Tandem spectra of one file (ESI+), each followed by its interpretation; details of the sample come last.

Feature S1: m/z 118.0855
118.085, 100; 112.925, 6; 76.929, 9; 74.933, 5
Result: Composition C5H12NO2+; not identified further. This scan alone may not settle the call. Retention time: 12.5 min.

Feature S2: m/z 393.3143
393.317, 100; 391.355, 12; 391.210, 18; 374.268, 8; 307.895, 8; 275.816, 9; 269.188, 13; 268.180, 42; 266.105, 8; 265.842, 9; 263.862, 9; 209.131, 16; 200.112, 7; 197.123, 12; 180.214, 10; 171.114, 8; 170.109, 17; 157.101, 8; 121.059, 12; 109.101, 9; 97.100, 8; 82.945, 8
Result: Fragments with one fitting formula: 109.101 C8H13+, 97.100 C7H13+. Formula: undetermined. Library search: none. Retention time: 12.5 min.

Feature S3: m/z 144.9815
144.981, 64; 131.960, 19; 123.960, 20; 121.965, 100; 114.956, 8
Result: Reads as inorganic or metal-containing ion. (p = 0.80). Retention time: 12.4 min.

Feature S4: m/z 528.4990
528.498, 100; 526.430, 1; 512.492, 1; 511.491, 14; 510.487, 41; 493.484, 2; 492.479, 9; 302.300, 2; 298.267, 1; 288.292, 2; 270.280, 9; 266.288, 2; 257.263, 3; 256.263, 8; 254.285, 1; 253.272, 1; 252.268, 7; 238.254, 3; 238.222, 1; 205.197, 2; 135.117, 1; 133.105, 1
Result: Precursor loses H2O to 510.487. Ion formula probably C32H66NO4+. This scan alone may not settle the call. (p = 0.83). Retention time: 12.4 min.

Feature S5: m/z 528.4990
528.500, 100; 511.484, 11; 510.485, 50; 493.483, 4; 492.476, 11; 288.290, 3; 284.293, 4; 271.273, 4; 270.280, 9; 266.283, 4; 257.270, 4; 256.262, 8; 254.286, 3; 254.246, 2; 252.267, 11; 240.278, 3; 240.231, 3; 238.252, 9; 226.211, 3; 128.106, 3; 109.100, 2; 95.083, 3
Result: Precursor loses 2 H2O to 492.476. Fragments with one fitting formula: 128.106 C7H14NO+. Ranked ion formulas (unconfirmed): C32H66NO4+ (score 0.77, explains 66%). Top candidate: [M+H]+ of C32H65NO4. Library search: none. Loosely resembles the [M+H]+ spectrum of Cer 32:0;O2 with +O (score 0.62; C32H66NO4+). Retention time: 12.4 min.

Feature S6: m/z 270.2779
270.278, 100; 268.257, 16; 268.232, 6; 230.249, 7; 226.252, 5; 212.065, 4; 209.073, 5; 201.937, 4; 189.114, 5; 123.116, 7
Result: Ion formula probably C17H36NO+. This scan alone may not settle the call. Retention time: 12.6 min.

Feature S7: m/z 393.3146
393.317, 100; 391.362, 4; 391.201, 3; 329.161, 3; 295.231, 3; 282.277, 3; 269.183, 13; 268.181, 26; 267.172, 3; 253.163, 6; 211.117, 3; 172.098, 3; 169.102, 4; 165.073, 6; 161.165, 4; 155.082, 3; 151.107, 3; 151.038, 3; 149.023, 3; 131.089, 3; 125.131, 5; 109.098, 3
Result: Fragments with one fitting formula: 151.107 C5H15N2O3+. Formula: undetermined. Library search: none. Retention time: 12.5 min.

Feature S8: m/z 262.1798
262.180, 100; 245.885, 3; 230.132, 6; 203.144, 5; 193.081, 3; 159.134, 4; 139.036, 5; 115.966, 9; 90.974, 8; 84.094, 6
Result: Composition C16H24NO2+; not identified further. This scan alone may not settle the call. Retention time: 12.5 min.

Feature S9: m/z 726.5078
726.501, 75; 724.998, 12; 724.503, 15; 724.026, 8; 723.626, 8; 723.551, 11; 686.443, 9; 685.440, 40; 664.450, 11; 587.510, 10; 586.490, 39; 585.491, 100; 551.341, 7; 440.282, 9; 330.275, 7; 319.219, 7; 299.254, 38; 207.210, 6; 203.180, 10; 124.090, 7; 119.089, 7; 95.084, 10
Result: Composition C40H73NO8P+; not identified further. This scan alone may not settle the call. Retention time: 12.5 min.

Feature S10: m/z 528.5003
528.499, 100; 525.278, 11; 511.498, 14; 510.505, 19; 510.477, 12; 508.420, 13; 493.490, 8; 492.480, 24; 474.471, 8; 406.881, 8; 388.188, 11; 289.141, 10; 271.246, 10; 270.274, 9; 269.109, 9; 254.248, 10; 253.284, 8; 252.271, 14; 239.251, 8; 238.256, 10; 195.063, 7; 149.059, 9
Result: Formula: undetermined. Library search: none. Retention time: 12.5 min.

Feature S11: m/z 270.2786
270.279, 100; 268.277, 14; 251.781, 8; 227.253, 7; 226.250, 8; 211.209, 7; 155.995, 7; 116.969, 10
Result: Ion formula probably C17H36NO+. This scan alone may not settle the call. Retention time: 12.6 min.

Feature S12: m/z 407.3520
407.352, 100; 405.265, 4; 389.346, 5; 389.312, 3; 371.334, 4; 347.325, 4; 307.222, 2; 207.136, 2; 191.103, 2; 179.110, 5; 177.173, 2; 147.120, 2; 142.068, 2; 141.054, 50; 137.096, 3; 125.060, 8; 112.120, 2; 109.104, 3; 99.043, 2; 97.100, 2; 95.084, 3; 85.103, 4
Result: Fragments with one fitting formula: 141.054 C7H9O3+, 125.060 C7H9O2+. Formula: undetermined. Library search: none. Retention time: 12.3 min.

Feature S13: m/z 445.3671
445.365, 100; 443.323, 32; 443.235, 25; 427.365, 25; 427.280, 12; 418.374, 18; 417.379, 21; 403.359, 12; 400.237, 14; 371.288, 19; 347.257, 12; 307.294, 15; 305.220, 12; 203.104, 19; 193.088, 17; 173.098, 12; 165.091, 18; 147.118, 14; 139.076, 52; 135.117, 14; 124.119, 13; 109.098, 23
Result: Composition C29H49O3+; not identified further. This scan alone may not settle the call. Retention time: 12.3 min.

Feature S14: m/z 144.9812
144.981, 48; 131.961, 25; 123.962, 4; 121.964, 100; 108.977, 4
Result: Reads as inorganic or metal-containing ion. (p = 0.80). Retention time: 12.3 min.

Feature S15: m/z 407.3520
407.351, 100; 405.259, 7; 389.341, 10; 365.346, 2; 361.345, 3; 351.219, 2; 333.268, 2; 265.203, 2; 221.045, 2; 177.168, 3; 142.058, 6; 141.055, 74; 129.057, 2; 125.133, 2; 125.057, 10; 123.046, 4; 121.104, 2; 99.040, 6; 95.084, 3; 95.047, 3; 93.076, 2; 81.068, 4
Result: Precursor loses H2O to 389.341. Composition C26H47O3+; not identified further. This scan alone may not settle the call. (p = 0.93). Retention time: 12.3 min.

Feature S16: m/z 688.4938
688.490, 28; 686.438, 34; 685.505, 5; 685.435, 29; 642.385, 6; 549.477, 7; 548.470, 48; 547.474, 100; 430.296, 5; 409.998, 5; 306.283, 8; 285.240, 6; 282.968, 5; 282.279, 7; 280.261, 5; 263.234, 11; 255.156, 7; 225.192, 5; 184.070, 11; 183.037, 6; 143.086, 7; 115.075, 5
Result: Precursor loses C2H8NO4P to 547.474. Fragments with one fitting formula: 115.075 C6H11O2+. Formula: undetermined. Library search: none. Retention time: 12.3 min.

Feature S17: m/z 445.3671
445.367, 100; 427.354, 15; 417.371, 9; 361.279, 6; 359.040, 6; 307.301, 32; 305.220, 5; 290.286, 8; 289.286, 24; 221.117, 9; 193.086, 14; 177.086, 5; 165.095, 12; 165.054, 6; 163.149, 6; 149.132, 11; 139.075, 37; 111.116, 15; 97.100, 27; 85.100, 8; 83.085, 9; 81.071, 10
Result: Precursor loses H2O to 427.354, CO to 417.371. Assigned ions: 427.354 C29H47O2+, 289.286 C21H37+, 139.075 C8H11O2+, 111.116 C8H15+. Ion formula probably C29H49O3+. Retention time: 12.3 min.

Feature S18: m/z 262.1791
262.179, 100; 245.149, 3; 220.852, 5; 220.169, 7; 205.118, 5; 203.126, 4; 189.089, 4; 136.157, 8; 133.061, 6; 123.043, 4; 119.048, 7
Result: Ion formula probably C16H24NO2+. Retention time: 12.5 min.

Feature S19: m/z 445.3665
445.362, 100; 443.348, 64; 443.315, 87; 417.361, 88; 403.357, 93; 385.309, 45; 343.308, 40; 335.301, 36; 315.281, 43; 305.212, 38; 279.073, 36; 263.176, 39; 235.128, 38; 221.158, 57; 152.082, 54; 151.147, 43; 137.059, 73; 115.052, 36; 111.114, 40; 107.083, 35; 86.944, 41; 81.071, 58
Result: Assigned ions: 385.309 C26H41O2+, 151.147 C11H19+, 137.059 C8H9O2+. Ion formula probably C29H49O3+. Some main peaks are unassigned, so the spectrum may be mixed. Retention time: 12.5 min.

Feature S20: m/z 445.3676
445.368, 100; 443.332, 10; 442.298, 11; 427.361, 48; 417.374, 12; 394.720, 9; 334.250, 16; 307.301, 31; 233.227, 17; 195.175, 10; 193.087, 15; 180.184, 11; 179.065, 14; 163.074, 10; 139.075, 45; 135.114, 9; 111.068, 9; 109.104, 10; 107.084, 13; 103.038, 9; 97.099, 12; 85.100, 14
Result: Ion formula probably C29H49O3+. This scan alone may not settle the call. Retention time: 12.6 min.

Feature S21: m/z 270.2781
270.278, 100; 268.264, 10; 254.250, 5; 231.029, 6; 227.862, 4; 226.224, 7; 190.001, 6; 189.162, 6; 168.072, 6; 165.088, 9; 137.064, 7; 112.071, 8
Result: Ion formula probably C17H36NO+. This scan alone may not settle the call. Retention time: 12.4 min.

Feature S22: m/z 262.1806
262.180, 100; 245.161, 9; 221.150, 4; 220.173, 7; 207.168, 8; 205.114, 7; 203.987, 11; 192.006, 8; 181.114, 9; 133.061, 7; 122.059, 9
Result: Ion formula probably C16H24NO2+. This scan alone may not settle the call. Retention time: 12.6 min.

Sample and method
Organism: Mus musculus
Mass spectrometer: maXis
Data set: CalTech murine model autism study
